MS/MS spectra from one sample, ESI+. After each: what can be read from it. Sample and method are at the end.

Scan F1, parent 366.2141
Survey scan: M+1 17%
70.0659:15(C4H8N+) 72.0815:5(C4H10N+) 84.0814:4 86.0971:20(C5H12N+) 110.0718:100(C5H8N3+) 116.0710:7(C5H10NO2+) 120.0812:10(C8H10N+) 138.0664:8(C6H8N3O+) 156.0771:20(C6H10N3O2+) 166.0614:72(C7H8N3O2+) 167.0817:3 173.1289:5(C8H17N2O2+ loss of C9H11N3O2) 178.1341:27(C10H16N3+ loss of C7H12N2O4) 190.1341:6(C11H16N3+ loss of C6H12N2O4) 206.1290:4(C11H16N3O+ loss of C6H12N2O3) 223.1556:52(C11H19N4O+ loss of C6H9NO3) 234.1240:45(C12H16N3O2+ loss of C5H12N2O2) 235.1188:15 251.1505:97(C12H19N4O2+ loss of C5H9NO2) 252.1550:4 253.1303:7(C11H17N4O3+ loss of C6H11NO) 269.1610:4(C12H21N4O3+ loss of C5H7NO) 281.1499:9(C14H21N2O4+ loss of C3H7N3) 282.1521:3 366.2161:5(C17H28N5O4+ precursor)
Result: [M+H]+ of C17H27N5O4; a weak lead is CC(C)CC(N)C(=O)NC(Cc1cnc[nH]1)C(=O)N1CCCC1C(=O)O or something close to it. Estimated probability 0.53. It comes off at 2.1 min. CE 35.
Chance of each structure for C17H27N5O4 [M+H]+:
CC(C)CC(N)C(=O)NC(Cc1cnc[nH]1)C(=O)N1CCCC1C(=O)O, p=0.39
CCC(C)C(N)C(=O)NC(Cc1cnc[nH]1)C(=O)N1CCCC1C(=O)O, p=0.17
other, p=0.44

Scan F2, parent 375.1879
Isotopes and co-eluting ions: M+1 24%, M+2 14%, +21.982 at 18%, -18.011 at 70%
56.0503:10(C3H6N+) 70.0659:69(C4H8N+) 72.0815:53(C4H10N+) 84.0451:13(C4H6NO+) 84.0815:18(C5H10N+) 86.0971:100(C5H12N+) 102.0555:12(C4H8NO2+) 104.0533:6 110.0717:9(C5H8N3+) 115.0868:6(C5H11N2O+) 116.0710:9(C5H10NO2+) 120.0811:12(C8H10N+) 129.1025:24(C6H13N2O+) 130.0501:8(C5H8NO3+) 130.0866:10(C6H12NO2+) 132.1021:9(C6H14NO2+) 141.0660:6(C6H9N2O2+) 143.1182:26(C7H15N2O+) 147.0768:10(C5H11N2O3+) 147.1131:20(C6H15N2O2+) 159.0767:14(C6H11N2O3+) 167.0818:39(C8H11N2O2+) 171.1131:13(C8H15N2O2+) 183.1136:7(C9H15N2O2+ loss of C6H12N2O5) 185.0924:15(C8H13N2O3+ loss of C7H14N2O4) 187.0716:20(C7H11N2O4+ loss of C8H16N2O3) 189.1234:7(C8H17N2O3+ loss of C7H10N2O4) 197.1290:6(C10H17N2O2+ loss of C5H10N2O5) 199.1807:6(C11H23N2O+ loss of C4H4N2O6) 201.1236:18(C9H17N2O3+ loss of C6H10N2O4) 205.0824:22(C7H13N2O5+ loss of C8H14N2O2) 215.1394:12(C10H19N2O3+ loss of C5H8N2O4) 217.1339:11(C13H17N2O+ loss of C2H10N2O6) 244.1659:33(C11H22N3O3+ loss of C4H5NO4) 262.1397:7 312.3262:20
Result: Ion C15H27N4O7+, likely [M+H]+ of C15H26N4O7; structure open. This scan alone may not settle the call. Estimated probability 0.79. It comes off at 2.2 min. CE 35.

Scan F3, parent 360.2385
57.0707:13(C4H9+) 70.0659:100(C4H8N+) 71.0863:11(C5H11+) 72.0816:52(C4H10N+) 81.0706:10(C6H9+) 84.0815:9(C5H10N+) 86.0607:10(C4H8NO+) 86.0971:88(C5H12N+) 95.0862:10(C7H11+) 102.0919:14(C5H12NO+) 104.0534:25 110.0716:8 116.0710:12(C5H10NO2+) 120.0812:13(C8H10N+) 123.1172:16(C9H15+) 129.1025:11 130.0502:16(C5H8NO3+) 143.1182:12 146.1178:40(C7H16NO2+) 147.0767:19 159.0655:13(C7H11O4+) 183.1134:9 185.1651:18 187.0715:9 189.0872:18 201.1060:8 201.1234:15 204.0984:9 213.1237:18 216.1234:20(C10H18NO4+ loss of C8H16O2) 217.1340:19 220.1183:10(C9H18NO5+ loss of C9H16O) 229.1550:86 260.1496:24(C12H22NO5+ loss of C6H12O) 341.3060:8 360.2384:57(C18H34NO6+ precursor)
Result: Ion C18H34NO6+, likely [M+H]+ of C18H33NO6; structure open. This scan alone may not settle the call. Estimated probability 0.81. The spectrum may be mixed. It comes off at 2.1 min. CE 35.
Chance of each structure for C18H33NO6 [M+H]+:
COC(=O)CCC(=O)OC1CC(C)(C)N(OCC(C)(C)O)C(C)(C)C1, p=0.28
CC(C)(O)CON1C(C)(C)CC(OC(=O)CCCC(=O)O)CC1(C)C, p=0.09
other, p=0.63

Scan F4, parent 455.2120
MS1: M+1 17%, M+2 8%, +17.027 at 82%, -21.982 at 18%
70.0659:95(C4H8N+) 72.0815:11(C4H10N+) 84.0451:15(C4H6NO+) 86.0971:9(C5H12N+) 102.0555:14(C4H8NO2+) 110.0718:39(C5H8N3+) 118.0867:4(C5H12NO2+) 127.0868:5(C6H11N2O+) 129.1026:3 143.1181:11(C7H15N2O+) 155.0818:5(C7H11N2O2+) 156.0770:46(C6H10N3O2+) 166.0614:5(C7H8N3O2+) 169.1338:7(C9H17N2O+) 171.1128:5(C8H15N2O2+) 181.0975:12(C9H13N2O2+) 183.1132:10(C9H15N2O2+) 187.1080:7(C8H15N2O3+) 195.0767:5(C9H11N2O3+) 209.0923:7(C10H13N2O3+) 215.1393:100(C10H19N2O3+) 216.1432:5 221.1033:5 227.1142:5 229.1185:12(C10H17N2O4+) 229.1544:4 237.1350:6 244.1293:6(C10H18N3O4+) 249.0987:9 267.1091:12 285.1197:6(C11H17N4O5+ loss of C9H14O3) 338.1345:3
Result: Ion C20H31N4O8+, likely [M+H]+ of C20H30N4O8; structure open. Estimated probability 0.83. It comes off at 2.2 min. CE 35.
Chance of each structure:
CC(C)C(NC(=O)C1CCCN1C(=O)C(CCC(=O)O)NC(=O)C1CCC(=O)N1)C(=O)O as [M+H]+ (in silico), p=0.13
CC(C)C(NC(=O)C1CCCN1C(=O)C(CCC(=O)O)NC(=O)C(N)CCC(=O)O)C(=O)O as [M+H-H2O]+ (in silico), p=0.03
other, p=0.84

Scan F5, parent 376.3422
57.0707:16(C4H9+) 70.0659:100 71.0863:8(C5H11+) 72.0816:18 74.0607:5 81.0705:6(C6H9+) 83.0861:5(C6H11+) 85.1017:6(C6H13+) 86.0971:36 95.0861:11(C7H11+) 97.1016:5(C7H13+) 104.0532:4 109.1017:8(C8H13+) 110.0719:8 116.0711:19 120.0812:44 123.1170:5(C9H15+) 129.1024:5 132.1020:6 136.0756:4 167.0818:6 203.0824:7 209.1291:10 217.1340:15 229.1551:88 230.1577:5 233.1288:12 245.0924:12 245.1288:11 263.1394:4 267.2679:4 292.2025:6 293.1866:10 302.1868:13 341.1712:7 341.3055:21(C21H41O3+ loss of H2O + NH3)
Result: Ion formula C21H46NO4+; adduct and structure open. This scan alone may not settle the call. Estimated probability 0.98. The spectrum may be mixed. It comes off at 2.1 min. CE 35.

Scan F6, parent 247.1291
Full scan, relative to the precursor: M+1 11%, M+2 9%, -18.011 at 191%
56.0503:7(C3H6N+ loss of C7H13NO5) 69.0706:4 70.0295:5(C3H4NO+ loss of C7H15NO4) 70.0659:30(C4H8N+ loss of C6H11NO5) 72.0816:55(C4H10N+ loss of C6H9NO5) 83.0610:4(C4H7N2+ loss of C6H12O5) 84.0451:13(C4H6NO+ loss of C6H13NO4) 86.0971:100(C5H12N+ loss of C5H7NO5) 87.0560:4(C3H7N2O+ loss of C7H12O4) 87.1005:6 88.0400:13(C3H6NO2+ loss of C7H13NO3) 102.0555:4 104.0534:18 116.0711:32(C5H10NO2+ loss of C5H9NO3) 118.0867:15(C5H12NO2+ loss of C5H7NO3) 129.1025:21(C6H13N2O+ loss of C4H6O4) 130.0502:8(C5H8NO3+ loss of C5H11NO2) 132.1022:26(C6H14NO2+ loss of C4H5NO3) 133.0610:8(C4H9N2O3+ loss of C6H10O2) 141.1025:11(C7H13N2O+ loss of C3H6O4) 143.1181:17(C7H15N2O+ loss of C3H4O4) 147.0766:10(C5H11N2O3+ loss of C5H8O2) 148.0607:7(C5H10NO4+ loss of C5H9NO) 155.1181:4 166.0864:12(C9H12NO2+ loss of CH7NO3) 175.1081:3 183.1131:30(C9H15N2O2+ loss of CH2O2 + H2O) 187.1079:6(C8H15N2O3+ loss of C2H4O2) 199.1079:4 201.1236:22(C9H17N2O3+ loss of CH2O2) 212.0921:9(C10H14NO4+ loss of H2O + NH3) 228.1346:10 229.1187:14(C10H17N2O4+ loss of H2O) 247.1271:7(C10H19N2O5+ precursor)
Result: [M+H]+ of C10H18N2O5; a weak lead is H-glu-val-oh, CC(C)C(NC(=O)C(N)CCC(=O)O)C(=O)O or something close to it. Class: Carboxylic acids and derivatives. Estimated probability 0.52. It comes off at 2.2 min. CE 35.
Chance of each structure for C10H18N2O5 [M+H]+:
H-glu-val-oh, CC(C)C(NC(=O)C(N)CCC(=O)O)C(=O)O, p=0.42
gamma-glutamylvaline, CC(C)C(NC(=O)CCC(N)C(=O)O)C(=O)O, p=0.11
other, p=0.47

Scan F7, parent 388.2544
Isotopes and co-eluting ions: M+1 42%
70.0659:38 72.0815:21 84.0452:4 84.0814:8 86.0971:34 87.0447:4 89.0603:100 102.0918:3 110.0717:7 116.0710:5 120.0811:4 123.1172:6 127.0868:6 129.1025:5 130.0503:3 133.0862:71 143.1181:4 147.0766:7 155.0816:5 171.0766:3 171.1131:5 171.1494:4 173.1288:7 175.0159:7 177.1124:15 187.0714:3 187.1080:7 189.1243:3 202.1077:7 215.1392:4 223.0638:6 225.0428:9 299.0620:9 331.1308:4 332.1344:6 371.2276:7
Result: Low-mass fragments fit 173.1288 C8H17N2O2+, 147.0766 C5H11N2O3+, 133.0862 C6H13O3+, 129.1025 C6H13N2O+, 127.0868 C6H11N2O+, 123.1172 C9H15+, 110.0717 C5H8N3+, 89.0603 C4H9O2+, 86.0971 C5H12N+, 84.0814 C5H10N+, 72.0815 C4H10N+, 70.0659 C4H8N+. Often a marker: 133.0862 (polyethylene glycol unit), 89.0603 (polyethylene glycol unit), 86.0971 (leucine or isoleucine immonium); isomers are possible. It comes off at 2.1 min. CE 35.

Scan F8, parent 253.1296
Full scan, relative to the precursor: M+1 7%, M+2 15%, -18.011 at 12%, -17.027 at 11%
60.0452:8(C2H6NO+ loss of C9H11N3O2) 70.0659:15(C4H8N+ loss of C7H9N3O3) 110.0717:100(C5H8N3+ loss of C6H9NO3) 116.0710:10(C5H10NO2+ loss of C6H7N3O) 120.0812:28(C8H10N+ loss of C3H7N3O3) 136.0759:4 138.0665:4 156.0770:25(C6H10N3O2+ loss of C5H7NO) 166.0865:17(C9H12NO2+ loss of C2H5N3O) 202.9638:4 207.1131:8 235.1192:48(C11H15N4O2+ loss of H2O) 253.1314:7(C11H17N4O3+ precursor)
Result: [M+H]+ of C11H16N4O3; probably Pro-His, O=C(O)C(Cc1cnc[nH]1)NC(=O)C1CCCN1 or a near isomer. Class: Carboxylic acids and derivatives. Estimated probability 0.71. It comes off at 2.2 min. CE 35.
Chance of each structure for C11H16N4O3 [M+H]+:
Pro-His, O=C(O)C(Cc1cnc[nH]1)NC(=O)C1CCCN1, p=0.71
Histidylproline, NC(Cc1c[nH]cn1)C(=O)N1CCCC1C(=O)O, p=0.07
other, p=0.22

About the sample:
Sample origin: Bacteroides fragilis
MS platform: Thermo Q-Exactive HF
Preparation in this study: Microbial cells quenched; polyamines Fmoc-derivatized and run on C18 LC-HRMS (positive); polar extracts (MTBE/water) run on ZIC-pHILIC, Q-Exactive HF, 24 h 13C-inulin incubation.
Sample: material: microbial cells; strain: ATCC 25285; method: HILIC-HRMS; treatment: 13C-labelled inulin tracer; time: 24 h
Dataset: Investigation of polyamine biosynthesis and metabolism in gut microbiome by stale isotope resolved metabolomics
